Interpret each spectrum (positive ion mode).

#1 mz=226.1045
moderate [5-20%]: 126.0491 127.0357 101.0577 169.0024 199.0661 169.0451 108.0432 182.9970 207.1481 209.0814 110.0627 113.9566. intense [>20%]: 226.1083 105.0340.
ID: Unassigned. Retention 0.8 min.

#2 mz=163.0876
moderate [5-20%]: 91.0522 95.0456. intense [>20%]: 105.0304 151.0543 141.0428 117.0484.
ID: Tentative composition C9H11N2O+. A better scan would help confirm this. Retention 0.8 min.

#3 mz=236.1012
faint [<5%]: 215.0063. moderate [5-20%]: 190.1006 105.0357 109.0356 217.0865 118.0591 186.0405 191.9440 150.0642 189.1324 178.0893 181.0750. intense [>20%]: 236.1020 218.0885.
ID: Composition C11H14N3O3+; not identified further. A better scan would help confirm this. Retention 1.0 min.

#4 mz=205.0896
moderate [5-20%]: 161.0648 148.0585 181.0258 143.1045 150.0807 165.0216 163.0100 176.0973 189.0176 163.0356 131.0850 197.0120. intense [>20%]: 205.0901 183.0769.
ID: Fragments with one fitting formula: 131.0850 C10H11+. Retention 2.3 min.

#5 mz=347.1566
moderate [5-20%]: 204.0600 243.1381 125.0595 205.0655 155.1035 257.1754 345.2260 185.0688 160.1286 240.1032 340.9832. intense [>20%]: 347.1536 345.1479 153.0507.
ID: Tentative composition C16H24N2NaO5+. Another ion of the same compound would help confirm this. Retention 2.6 min.

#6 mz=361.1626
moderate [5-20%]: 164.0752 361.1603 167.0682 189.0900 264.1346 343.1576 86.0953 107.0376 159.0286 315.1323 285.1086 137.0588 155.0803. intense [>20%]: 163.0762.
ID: Composition C20H25O6+; not identified further. A better scan would help confirm this. Retention 2.8 min.

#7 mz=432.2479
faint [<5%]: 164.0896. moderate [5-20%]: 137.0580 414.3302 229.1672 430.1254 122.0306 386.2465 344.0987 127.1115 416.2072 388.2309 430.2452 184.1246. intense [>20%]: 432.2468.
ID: Precursor loses C8H13NO5 to 229.1672. Fragments with one fitting formula: 127.1115 C8H15O+. Retention 3.0 min.

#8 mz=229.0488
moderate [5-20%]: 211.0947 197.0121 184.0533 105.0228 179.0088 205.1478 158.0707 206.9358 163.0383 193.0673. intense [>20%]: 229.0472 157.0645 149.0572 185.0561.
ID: Composition C13H9O4+; not identified further. Retention 3.3 min.

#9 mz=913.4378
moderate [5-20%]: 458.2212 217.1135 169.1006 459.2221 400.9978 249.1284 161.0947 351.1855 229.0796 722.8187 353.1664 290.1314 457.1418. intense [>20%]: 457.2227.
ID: Composition C52H65O14+; not identified further. A better scan would help confirm this. (p = 0.94). Retention 3.7 min.
Peaks: 161.0947 C11H13O+ | 169.1006 C13H13+ | 400.9978 C14H9O14+ | 457.1418 C31H21O4+ | 457.2227 C19H37O12+ | 458.2212 C33H30O2+•

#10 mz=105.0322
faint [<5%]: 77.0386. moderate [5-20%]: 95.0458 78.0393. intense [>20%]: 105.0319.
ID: Tentative composition C7H5O+. Retention 3.8 min.

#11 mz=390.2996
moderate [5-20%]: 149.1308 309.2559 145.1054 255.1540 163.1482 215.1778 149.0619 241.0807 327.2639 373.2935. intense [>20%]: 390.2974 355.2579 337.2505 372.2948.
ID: Composition C24H40NO3+; not identified further. Retention 3.8 min.

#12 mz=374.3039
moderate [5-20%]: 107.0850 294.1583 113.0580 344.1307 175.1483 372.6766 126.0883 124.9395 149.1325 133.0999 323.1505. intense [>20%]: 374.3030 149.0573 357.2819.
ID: Tentative composition C24H40NO2+. Retention 4.2 min.

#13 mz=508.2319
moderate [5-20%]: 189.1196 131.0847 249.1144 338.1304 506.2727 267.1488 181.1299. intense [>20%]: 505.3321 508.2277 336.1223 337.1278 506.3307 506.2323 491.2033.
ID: Precursor loses NH3 to 491.2033. Fragments with one fitting formula: 131.0847 C10H11+. Retention 4.2 min.

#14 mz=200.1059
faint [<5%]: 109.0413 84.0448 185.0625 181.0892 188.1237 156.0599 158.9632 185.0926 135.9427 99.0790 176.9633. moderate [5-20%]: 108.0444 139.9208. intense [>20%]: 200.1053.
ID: Tentative composition C13H14NO+. A better scan would help confirm this. Retention 4.4 min.

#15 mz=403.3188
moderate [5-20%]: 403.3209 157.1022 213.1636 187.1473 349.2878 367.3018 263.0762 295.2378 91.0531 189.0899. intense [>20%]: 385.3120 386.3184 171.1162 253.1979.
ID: Composition C26H43O3+; not identified further. Retention 4.4 min.

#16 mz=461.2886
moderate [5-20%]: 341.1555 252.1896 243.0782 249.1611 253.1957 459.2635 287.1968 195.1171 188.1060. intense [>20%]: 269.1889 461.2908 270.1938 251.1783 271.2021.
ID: Unknown. Retention 4.7 min.

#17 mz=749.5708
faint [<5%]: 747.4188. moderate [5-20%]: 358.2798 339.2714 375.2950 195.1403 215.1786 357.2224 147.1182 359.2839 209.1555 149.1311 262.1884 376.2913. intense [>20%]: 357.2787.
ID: Tentative composition C48H77O6+. (p = 0.82). Retention 4.9 min.
Peaks: 149.1311 C11H17+ | 215.1786 C16H23+ | 357.2224 C19H33O6+ | 357.2787 C24H37O2+

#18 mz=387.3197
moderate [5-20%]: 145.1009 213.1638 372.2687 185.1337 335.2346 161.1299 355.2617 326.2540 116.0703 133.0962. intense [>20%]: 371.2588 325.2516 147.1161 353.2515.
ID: Tentative composition C21H43N2O4+. A better scan would help confirm this. Much of the strong signal is not assigned to this ion. Retention 5.0 min.

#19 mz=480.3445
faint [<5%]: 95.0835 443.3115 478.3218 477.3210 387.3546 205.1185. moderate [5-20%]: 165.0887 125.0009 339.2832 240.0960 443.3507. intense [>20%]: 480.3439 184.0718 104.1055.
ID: Likely formula C24H50NO6P ([M+H]+, ion C24H51NO6P+). (p = 0.79). Retention 5.9 min.
Peaks: 104.1055 C5H14NO+ | 165.0887 C10H13O2+ | 184.0718 C5H15NO4P+ | 240.0960 C8H19NO5P+ | 480.3439 C24H51NO6P+ (precursor)

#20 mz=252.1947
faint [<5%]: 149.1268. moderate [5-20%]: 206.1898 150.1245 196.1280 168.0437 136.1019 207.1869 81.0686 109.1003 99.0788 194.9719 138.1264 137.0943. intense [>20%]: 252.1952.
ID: Composition C15H26NO2+; not identified further. Retention 5.9 min.

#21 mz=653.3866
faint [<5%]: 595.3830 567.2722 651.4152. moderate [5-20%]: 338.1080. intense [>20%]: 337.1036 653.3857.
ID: Ranked ion formulas (unconfirmed): C35H57O11+ (score 0.16, explains 84%). Retention 6.3 min.

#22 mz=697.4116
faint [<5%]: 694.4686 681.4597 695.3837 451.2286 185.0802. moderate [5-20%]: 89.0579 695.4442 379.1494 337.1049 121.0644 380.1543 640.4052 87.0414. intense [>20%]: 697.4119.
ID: Fragments with one fitting formula: 89.0579 C4H9O2+. Possible markers: 89.0579 (polyethylene glycol unit). Retention 6.3 min.

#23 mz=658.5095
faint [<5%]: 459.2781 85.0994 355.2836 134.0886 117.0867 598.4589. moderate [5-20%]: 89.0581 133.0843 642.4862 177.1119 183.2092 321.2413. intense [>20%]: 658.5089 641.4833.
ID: [M+NH4]+ of C33H68O11; a weak lead is C13-Alcohol-10-ethoxylate, CCCCCCCCCCCCCOCCOCCOCCOCCOCCOCCOCCOCCOCCOCCO or something close to it. Class: Organooxygen compounds. (p = 0.52). Retention 6.8 min.
Possible structures for C33H68O11 [M+NH4]+ (probability): C13-Alcohol-10-ethoxylate, CCCCCCCCCCCCCOCCOCCOCCOCCOCCOCCOCCOCCOCCOCCO, p=40% | CC(C)CCCCCCCCCCOCCOCCOCCOCCOCCOCCOCCOCCOCCOCCO, p=7% | not listed, p=53%
Peaks: 85.0994 C6H13+ | 89.0581 C4H9O2+ | 133.0843 C6H13O3+ | 177.1119 C8H17O4+ | 183.2092 C13H27+ | 321.2413 C20H33O3+ | 355.2836 C21H39O4+ | 459.2781 C20H43O11+ | 641.4833 C33H69O11+ | 658.5089 C33H72NO11+ (precursor)

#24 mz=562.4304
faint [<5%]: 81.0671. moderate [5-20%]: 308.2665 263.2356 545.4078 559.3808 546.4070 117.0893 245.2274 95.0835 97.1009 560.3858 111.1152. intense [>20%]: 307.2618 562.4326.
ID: Tentative composition C30H60NO8+. (p = 0.80). Retention 7.2 min.
Peaks: 97.1009 C7H13+ | 111.1152 C8H15+ | 117.0893 C6H13O2+ | 263.2356 C18H31O+ | 307.2618 C20H35O2+ | 562.4326 C30H60NO8+ (precursor)

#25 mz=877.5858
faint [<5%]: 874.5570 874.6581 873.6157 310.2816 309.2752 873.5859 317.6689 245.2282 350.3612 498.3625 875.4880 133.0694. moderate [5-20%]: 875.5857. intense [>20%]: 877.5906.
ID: No confident match or formula. Retention 7.5 min.

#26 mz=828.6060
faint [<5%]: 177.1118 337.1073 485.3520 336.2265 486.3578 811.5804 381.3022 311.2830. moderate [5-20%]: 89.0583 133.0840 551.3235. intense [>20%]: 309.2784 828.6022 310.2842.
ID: [M+NH4]+ of C42H82O14; a weak lead is CCCCCCCCC=CCCCCCCCC(=O)OCCOCCOCCOCCOCCOCCOCCOCCOCCOCCOCCOCCO or something close to it. (p = 0.52). Retention 7.5 min.
Possible structures for C42H82O14 [M+NH4]+ (probability): CCCCCCCCC=CCCCCCCCC(=O)OCCOCCOCCOCCOCCOCCOCCOCCOCCOCCOCCOCCO, p=52% | CCCCCCCCC=CCCCCCCCC(=O)C(O)COCCOCCOCCOCCOCCOCCOCCOCCOCCOCCOCCO, p=5% | not listed, p=43%
Peaks: 89.0583 C4H9O2+ | 133.0840 C6H13O3+ | 177.1118 C8H17O4+ | 309.2784 C20H37O2+ | 828.6022 C42H86NO14+ (precursor)

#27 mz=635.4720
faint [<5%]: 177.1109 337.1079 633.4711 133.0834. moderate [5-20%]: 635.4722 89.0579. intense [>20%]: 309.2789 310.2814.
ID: Tentative composition C34H67O10+. A better scan would help confirm this. (p = 0.71). Retention 7.6 min.
Possible structures for C34H66O10 [M+H]+ (probability): CCCCCCCCC=CCCCCCCCC(=O)OCCOCCOCCOCCOCCOCCOCCOCCO, p=21% | not listed, p=79%
Peaks: 309.2789 C20H37O2+ | 635.4722 C34H67O10+ (precursor)

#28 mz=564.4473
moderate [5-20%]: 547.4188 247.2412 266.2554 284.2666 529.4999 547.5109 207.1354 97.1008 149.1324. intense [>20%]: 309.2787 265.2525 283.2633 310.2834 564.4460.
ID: [M+NH4]+ of C30H58O8; a weak lead is CCCCCCCCC=CCCCCCCCC(=O)OCCOCCOCCOCCOCCOCCO or something close to it. A better scan would help confirm this. (p = 0.56). Retention 7.7 min.
Possible structures for C30H58O8 [M+NH4]+ (probability): CCCCCCCCC=CCCCCCCCC(=O)OCCOCCOCCOCCOCCOCCO, p=56% | not listed, p=44%
Peaks: 97.1008 C7H13+ | 149.1324 C11H17+ | 207.1354 C13H19O2+ | 247.2412 C18H31+ | 265.2525 C18H33O+ | 283.2633 C18H35O2+ | 309.2787 C20H37O2+ | 547.4188 C30H59O8+ | 564.4460 C30H62NO8+ (precursor)

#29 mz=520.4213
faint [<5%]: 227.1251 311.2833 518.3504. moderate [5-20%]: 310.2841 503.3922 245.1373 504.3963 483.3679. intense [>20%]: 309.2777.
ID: Likely formula C28H54O7 ([M+NH4]+, ion C28H58NO7+). Much of the strong signal is not assigned to this ion. Retention 7.7 min.

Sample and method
Source: Homo sapiens
Mass spectrometer: maXis
Preparation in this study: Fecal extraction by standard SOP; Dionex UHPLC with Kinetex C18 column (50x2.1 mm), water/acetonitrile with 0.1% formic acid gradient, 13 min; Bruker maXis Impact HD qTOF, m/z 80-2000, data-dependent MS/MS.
Sample metadata: material: feces
Data set: Danone fermentation study
